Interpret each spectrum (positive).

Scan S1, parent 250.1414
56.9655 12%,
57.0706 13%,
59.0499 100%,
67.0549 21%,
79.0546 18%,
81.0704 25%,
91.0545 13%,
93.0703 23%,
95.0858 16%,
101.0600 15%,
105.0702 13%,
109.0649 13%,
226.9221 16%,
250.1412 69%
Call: Best ion formula, uncertain: C12H21NNaO3+. This ion alone may not settle the call. (p = 0.51). Retention time: 143 s.
Annotated peaks: 250.1412: precursor | 109.0649: C7H9O+ | 105.0702: C8H9+ | 101.0600: C5H9O2+ | 95.0858: C7H11+ | 93.0703: C7H9+ | 91.0545: C7H7+ | 81.0704: C6H9+ | 79.0546: C6H7+ | 67.0549: C5H7+ | 59.0499: C3H7O+ | 57.0706: C4H9+

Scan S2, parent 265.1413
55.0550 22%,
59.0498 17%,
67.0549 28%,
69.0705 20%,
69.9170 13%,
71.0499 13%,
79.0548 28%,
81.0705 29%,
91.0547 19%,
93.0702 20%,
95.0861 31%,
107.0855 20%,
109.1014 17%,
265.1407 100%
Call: Best ion formula, uncertain: C13H22NaO4+. (p = 0.54). Retention time: 143 s.
Annotated peaks: 265.1407: precursor | 109.1014: C8H13+ | 107.0855: C8H11+ | 95.0861: C7H11+ | 93.0702: C7H9+ | 91.0547: C7H7+ | 81.0705: C6H9+ | 79.0548: C6H7+ | 71.0499: C4H7O+ | 69.0705: C5H9+ | 67.0549: C5H7+ | 59.0498: C3H7O+ | 55.0550: C4H7+

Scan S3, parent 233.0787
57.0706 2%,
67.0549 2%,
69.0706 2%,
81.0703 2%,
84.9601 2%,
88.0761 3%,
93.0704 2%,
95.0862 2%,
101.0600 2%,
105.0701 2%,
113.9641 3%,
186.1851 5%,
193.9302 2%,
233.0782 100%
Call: Best ion formula, uncertain: C11H14NaO4+. A better scan would help confirm this. (p = 0.81). Retention time: 144 s.
Annotated peaks: 233.0782: precursor | 105.0701: C8H9+ | 101.0600: C5H9O2+ | 95.0862: C7H11+ | 93.0704: C7H9+ | 81.0703: C6H9+ | 69.0706: C5H9+ | 67.0549: C5H7+ | 57.0706: C4H9+
Structure candidates for C11H14O4 [M+Na]+, most likely first: Dimethyl carbate, COC(=O)C1C2C=CC(C2)C1C(=O)OC 18% | something else 82%

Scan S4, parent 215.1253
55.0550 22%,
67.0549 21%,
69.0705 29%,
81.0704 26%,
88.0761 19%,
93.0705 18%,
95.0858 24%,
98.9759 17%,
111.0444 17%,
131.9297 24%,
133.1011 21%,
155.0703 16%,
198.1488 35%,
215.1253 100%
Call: Best ion formula, uncertain: C9H20NaO4+. The call may need more than this one scan. Retention time: 144 s.

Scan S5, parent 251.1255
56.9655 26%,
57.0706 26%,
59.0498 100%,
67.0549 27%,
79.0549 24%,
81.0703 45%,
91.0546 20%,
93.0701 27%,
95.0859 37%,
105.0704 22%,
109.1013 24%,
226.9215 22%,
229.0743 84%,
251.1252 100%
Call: Likely formula C12H20O4 ([M+Na]+, ion C12H20NaO4+). This ion alone may not settle the call. (p = 0.83). Retention time: 145 s.
Annotated peaks: 251.1252: precursor | 109.1013: C8H13+ | 105.0704: C8H9+ | 95.0859: C7H11+ | 93.0701: C7H9+ | 91.0546: C7H7+ | 81.0703: C6H9+ | 79.0549: C6H7+ | 67.0549: C5H7+ | 59.0498: C3H7O+ | 57.0706: C4H9+

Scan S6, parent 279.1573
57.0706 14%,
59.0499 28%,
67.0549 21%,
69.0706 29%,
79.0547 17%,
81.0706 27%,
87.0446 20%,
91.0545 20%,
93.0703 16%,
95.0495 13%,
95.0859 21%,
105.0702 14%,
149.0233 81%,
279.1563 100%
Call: Low-mass fragments fit 95.0859 C7H11+, 95.0495 C6H7O+, 93.0703 C7H9+, 87.0446 C4H7O2+, 81.0706 C6H9+, 79.0547 C6H7+, 69.0706 C5H9+, 67.0549 C5H7+, 59.0499 C3H7O+, 57.0706 C4H9+. Formula: undetermined. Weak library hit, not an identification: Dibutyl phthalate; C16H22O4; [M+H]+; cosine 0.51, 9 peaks. Retention time: 145 s.

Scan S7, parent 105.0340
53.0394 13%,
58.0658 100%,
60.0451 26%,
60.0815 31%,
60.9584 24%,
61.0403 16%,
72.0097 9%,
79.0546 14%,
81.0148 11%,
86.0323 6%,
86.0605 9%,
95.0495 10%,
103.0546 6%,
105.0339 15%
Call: Ion formula C7H5O+; adduct and structure open. May be an in-source fragment. Retention time: 146 s.

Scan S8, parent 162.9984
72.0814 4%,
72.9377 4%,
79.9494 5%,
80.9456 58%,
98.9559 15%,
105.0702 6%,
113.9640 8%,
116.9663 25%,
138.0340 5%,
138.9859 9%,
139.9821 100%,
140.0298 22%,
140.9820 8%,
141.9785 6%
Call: Reads as inorganic or metal-containing ion. A better scan would help confirm this. (p = 0.78). Retention time: 146 s.

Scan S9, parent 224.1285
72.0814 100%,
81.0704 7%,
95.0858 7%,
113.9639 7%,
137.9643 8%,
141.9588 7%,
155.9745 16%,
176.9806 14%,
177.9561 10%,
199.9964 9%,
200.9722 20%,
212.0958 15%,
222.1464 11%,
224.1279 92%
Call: Best ion formula, uncertain: C12H18NO3+. This ion alone may not settle the call. (p = 0.66). Retention time: 146 s.
Annotated peaks: 224.1279: precursor | 95.0858: C7H11+ | 81.0704: C6H9+ | 72.0814: C4H10N+

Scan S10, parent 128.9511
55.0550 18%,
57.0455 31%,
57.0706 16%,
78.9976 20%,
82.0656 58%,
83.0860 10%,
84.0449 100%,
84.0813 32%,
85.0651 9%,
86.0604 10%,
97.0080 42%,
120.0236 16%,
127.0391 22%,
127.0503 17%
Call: Formula: undetermined. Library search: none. Retention time: 146 s.

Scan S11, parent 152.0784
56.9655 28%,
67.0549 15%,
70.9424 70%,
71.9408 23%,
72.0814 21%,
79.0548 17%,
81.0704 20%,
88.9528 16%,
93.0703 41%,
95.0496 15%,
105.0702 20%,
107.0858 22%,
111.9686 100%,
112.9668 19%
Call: Best ion formula, uncertain: C9H11O2+. What was isolated is the M+1 isotope of that ion. Retention time: 147 s.

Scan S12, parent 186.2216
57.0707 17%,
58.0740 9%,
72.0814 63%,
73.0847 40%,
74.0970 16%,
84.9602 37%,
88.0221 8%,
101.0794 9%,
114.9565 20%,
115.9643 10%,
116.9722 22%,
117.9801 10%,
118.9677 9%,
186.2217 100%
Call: Best ion formula, uncertain: C12H28N+. Retention time: 148 s.

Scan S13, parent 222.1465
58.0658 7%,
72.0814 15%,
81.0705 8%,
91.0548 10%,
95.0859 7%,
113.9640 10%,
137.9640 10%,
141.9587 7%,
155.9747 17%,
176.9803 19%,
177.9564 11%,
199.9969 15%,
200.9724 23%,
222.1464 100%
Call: Ion formula C11H21NNaO2+; adduct and structure open. This ion alone may not settle the call. Retention time: 149 s.

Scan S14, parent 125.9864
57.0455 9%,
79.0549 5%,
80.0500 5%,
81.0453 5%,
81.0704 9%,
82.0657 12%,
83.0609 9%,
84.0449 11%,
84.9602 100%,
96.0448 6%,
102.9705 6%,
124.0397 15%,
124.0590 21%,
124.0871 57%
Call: Formula: undetermined. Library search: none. Retention time: 149 s.

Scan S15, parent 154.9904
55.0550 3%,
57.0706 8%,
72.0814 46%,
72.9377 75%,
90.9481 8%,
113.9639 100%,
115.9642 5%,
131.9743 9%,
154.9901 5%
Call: Probably not a sample metabolite as such: iron adduct ion, FeC4H7N2O+. (p = 0.94). Retention time: 150 s.

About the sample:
Organism: Mus musculus
Acquired on: Q Exactive
Method: C8 column, positive mode, Q Exactive
Latitude and longitude as deposited: 35.19 N, 97.44 W
Extract: methanol-water (1:1)
Material: heart slices
Project: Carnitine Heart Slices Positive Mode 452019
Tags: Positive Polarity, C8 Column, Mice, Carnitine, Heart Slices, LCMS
